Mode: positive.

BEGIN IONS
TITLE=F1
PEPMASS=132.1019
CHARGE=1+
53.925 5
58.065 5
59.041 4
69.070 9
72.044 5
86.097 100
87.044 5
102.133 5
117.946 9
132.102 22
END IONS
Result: [M+H]+ of C6H13NO2; a weak lead is Isoleucine, CCC(C)C(N)C(=O)O or something close to it. (p = 0.52). tR 3.5 min.
Chance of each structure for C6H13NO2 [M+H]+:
Isoleucine, CCC(C)C(N)C(=O)O: 52%
Leucine, CC(C)CC(N)C(=O)O: 9%
Norleucine, CCCCC(N)C(=O)O: 3%
something else: 36%
Fragment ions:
58.065 C3H8N+ (C3H6O2 lost)
69.070 C5H9+ (CH5NO2 lost)
72.044 C3H6NO+ (C3H8O lost)
86.097 C5H12N+ (CH2O2 lost)
87.044 C4H7O2+ (C2H7N lost)
132.102 C6H14NO2+ precursor

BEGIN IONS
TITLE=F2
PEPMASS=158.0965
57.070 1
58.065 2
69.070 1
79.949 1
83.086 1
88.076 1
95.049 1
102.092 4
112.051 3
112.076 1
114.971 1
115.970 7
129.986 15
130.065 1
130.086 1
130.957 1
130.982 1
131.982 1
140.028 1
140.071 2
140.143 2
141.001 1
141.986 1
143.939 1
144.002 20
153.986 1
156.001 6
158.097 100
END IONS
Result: Tentative composition C11H12N+. This spectrum alone may not be enough to confirm it. tR 3.5 min.

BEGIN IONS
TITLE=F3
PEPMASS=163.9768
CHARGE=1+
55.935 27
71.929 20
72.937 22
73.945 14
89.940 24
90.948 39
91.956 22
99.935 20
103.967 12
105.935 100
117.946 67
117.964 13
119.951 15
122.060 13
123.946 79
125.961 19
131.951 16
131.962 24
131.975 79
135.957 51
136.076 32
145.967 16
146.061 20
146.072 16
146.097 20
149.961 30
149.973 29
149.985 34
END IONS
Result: Likely inorganic or metal-containing ion. (p = 0.80). tR 3.5 min.

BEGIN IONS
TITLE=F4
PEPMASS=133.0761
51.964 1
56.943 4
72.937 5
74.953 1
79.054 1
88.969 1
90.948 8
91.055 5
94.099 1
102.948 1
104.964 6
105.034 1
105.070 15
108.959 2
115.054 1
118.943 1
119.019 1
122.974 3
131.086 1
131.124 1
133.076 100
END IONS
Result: Composition C8H9N2+; not identified further. tR 3.5 min.

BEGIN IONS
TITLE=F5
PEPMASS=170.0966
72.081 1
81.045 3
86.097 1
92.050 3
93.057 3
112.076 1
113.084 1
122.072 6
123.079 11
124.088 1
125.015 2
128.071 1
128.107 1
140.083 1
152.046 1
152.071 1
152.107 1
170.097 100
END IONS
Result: Tentative composition C12H12N+. tR 3.5 min.

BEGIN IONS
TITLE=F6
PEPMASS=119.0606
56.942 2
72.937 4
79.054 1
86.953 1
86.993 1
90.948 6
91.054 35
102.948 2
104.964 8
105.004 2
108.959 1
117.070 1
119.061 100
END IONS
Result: C7H7N2+; most likely C7H6N2 as [M+H]+. No structure assigned. tR 3.5 min.

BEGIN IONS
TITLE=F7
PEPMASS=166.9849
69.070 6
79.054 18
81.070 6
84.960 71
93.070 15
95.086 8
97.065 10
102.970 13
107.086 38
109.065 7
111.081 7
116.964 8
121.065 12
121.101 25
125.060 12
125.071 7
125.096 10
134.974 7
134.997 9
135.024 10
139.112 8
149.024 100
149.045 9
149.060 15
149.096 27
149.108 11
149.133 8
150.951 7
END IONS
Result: No confident match or formula. tR 3.6 min.

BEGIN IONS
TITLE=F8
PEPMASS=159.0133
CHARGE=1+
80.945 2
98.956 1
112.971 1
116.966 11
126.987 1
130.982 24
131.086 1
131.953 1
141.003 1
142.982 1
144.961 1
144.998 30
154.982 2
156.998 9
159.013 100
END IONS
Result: Likely inorganic or metal-containing ion. This scan alone may not settle the call. (p = 0.78). tR 3.6 min.

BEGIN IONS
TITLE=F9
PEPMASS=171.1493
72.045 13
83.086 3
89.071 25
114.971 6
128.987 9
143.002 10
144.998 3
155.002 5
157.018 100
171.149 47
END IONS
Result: Tentative composition C9H19N2O+. Much of the strong signal is not assigned to this ion. tR 3.6 min.

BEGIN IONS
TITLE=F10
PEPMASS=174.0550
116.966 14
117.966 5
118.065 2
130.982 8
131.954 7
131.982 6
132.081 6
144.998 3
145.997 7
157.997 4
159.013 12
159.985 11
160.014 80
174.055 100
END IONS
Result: Tentative composition C10H8NO2+. This spectrum alone may not be enough to confirm it. tR 3.6 min.

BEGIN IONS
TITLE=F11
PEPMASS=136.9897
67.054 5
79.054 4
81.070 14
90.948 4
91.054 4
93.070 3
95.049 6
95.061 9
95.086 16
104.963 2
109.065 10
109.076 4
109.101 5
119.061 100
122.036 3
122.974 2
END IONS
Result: Unassigned. tR 3.6 min.

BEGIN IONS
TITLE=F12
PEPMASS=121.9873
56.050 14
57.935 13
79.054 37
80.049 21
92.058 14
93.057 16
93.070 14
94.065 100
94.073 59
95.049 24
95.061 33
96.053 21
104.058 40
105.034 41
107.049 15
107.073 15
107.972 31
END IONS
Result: Unknown. tR 3.6 min.

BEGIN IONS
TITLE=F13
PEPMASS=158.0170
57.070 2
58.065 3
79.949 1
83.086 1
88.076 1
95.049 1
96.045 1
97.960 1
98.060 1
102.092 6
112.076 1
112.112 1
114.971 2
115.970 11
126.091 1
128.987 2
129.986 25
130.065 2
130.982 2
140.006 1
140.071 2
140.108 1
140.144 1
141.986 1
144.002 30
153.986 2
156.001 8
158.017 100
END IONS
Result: Likely metal adduct ion. (p = 0.65). tR 3.6 min.

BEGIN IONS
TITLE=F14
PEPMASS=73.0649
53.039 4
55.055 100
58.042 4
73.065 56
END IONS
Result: C4H9O+; most likely C4H8O as [M+H]+. No structure assigned. (p = 0.95). tR 3.6 min.
Chance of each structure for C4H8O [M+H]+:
Butanone, CCC(C)=O: 47%
2-methylpropanal, CC(C)C=O: 11%
something else: 42%
Fragment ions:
55.055 C4H7+ (H2O lost)
73.065 C4H9O+ precursor

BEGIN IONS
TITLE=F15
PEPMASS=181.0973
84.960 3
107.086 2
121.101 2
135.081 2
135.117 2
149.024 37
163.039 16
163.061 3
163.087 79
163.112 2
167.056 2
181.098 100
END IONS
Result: Tentative composition C9H13N2O2+. (p = 0.81). tR 3.6 min.
Fragment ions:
163.087 C9H11N2O+ (H2O lost)
181.098 C9H13N2O2+ precursor

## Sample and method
Acquired on: Q Exactive HF
Study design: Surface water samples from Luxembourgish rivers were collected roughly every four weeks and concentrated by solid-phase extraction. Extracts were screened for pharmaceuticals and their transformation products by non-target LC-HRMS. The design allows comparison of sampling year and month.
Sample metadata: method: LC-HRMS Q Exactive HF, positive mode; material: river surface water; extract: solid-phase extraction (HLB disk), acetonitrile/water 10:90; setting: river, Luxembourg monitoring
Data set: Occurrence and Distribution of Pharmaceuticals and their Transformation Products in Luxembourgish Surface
